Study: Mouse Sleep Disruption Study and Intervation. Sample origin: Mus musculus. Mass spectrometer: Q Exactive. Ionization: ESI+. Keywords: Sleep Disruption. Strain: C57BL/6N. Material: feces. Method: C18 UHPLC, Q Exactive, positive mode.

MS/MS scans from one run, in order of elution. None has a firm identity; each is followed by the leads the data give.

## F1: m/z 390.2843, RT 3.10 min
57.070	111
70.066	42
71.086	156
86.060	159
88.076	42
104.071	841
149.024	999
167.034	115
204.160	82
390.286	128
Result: Fragments with one fitting formula: 104.071 C4H10NO2+, 86.060 C4H8NO+, 71.086 C5H11+, 57.070 C4H9+.

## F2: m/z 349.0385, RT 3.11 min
81.070	347	C6H9+
95.086	430	C7H11+
107.086	291	C8H11+
120.081	368	C8H10N+
121.101	547	C9H13+
135.117	340
277.216	659
295.227	363
304.144	291
332.140	999
Result: Tentative composition C12H14KN4O4S+. A better scan would help confirm this. (p = 0.73)

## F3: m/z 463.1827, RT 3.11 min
70.066	68	C4H8N+
72.081	52	C4H10N+
86.097	111	C5H12N+
104.053	68
110.071	53
120.081	56	C8H10N+
133.032	57
150.058	144
180.102	82	C10H14NO2+
463.184	999	C24H28N2NaO6+ (precursor)
Result: Tentative composition C24H28N2NaO6+. A better scan would help confirm this. (p = 0.86)

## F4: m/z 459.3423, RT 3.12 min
84.081	495	C5H10N+
86.097	229	C5H12N+
130.086	310	C6H12NO2+
173.129	166	C8H17N2O2+
255.207	607	C14H27N2O2+
277.217	224
295.226	999	C18H31O3+
296.230	184
327.227	330	C17H31N2O4+
459.343	211	C24H47N2O6+ (precursor)
Result: C24H47N2O6+; most likely C24H46N2O6 as [M+H]+. No structure assigned. Class: Carboxylic acids and derivatives. (p = 0.73)

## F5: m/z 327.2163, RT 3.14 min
81.070	300	C6H9+
95.086	197	C7H11+
99.081	182	C6H11O+
107.049	247	C7H7O+
123.081	408	C8H11O+
149.096	229	C10H13O+
273.185	300	C18H25O2+ loss of 3 H2O
291.195	999	C18H27O3+ loss of 2 H2O
292.198	227
327.214	258	C18H31O5+ (precursor)
Result: C18H31O5+; most likely C18H30O5 as [M+H]+. No structure assigned. (p = 0.79)

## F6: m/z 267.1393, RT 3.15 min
107.049	999	C7H7O+
108.053	76
121.065	105	C8H9O+
133.065	301	C9H9O+
147.081	177	C10H11O+
159.081	165	C11H11O+
173.096	57	C12H13O+ loss of C6H6O
215.066	102
222.113	75
267.138	221	C18H19O2+ (precursor)
Result: C18H19O2+; most likely C18H18O2 as [M+H]+. No structure assigned. (p = 0.76).
Structure candidates for C18H18O2 [M+H]+, most likely first: 4b,5,6,10b,11,12-hexahydrochrysene-2,8-diol, Oc1ccc2c(c1)CCC1c3ccc(O)cc3CCC21 (0.08) | Oc1ccc2c(c1)CCC1(C2)Cc2ccc(O)cc2C1 (0.05) | Oc1ccc2c(c1)CC1(CC2)Cc2ccc(O)cc2C1 (0.04) | none of these (0.83)

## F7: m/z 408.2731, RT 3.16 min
70.066	124	C4H8N+
84.081	100	C5H10N+
86.097	184	C5H12N+
95.086	93	C7H11+
119.086	88	C9H11+
249.146	88
325.261	136
328.127	97
353.249	112
408.275	999	C23H38NO5+ (precursor)
Result: Tentative composition C23H38NO5+. A better scan would help confirm this. (p = 0.73)

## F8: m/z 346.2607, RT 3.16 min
60.045	999	C2H6NO+
123.081	98	C8H11O+
142.123	87	C8H16NO+
160.134	98	C8H18NO2+
173.118	138	C9H17O3+
211.133	87
275.201	109	C18H27O2+ loss of H9NO3
291.195	151
293.211	90	C18H29O3+ loss of 2 H2O + NH3
346.260	182	C18H36NO5+ (precursor)
Result: Tentative composition C18H36NO5+. A better scan would help confirm this. (p = 0.71)
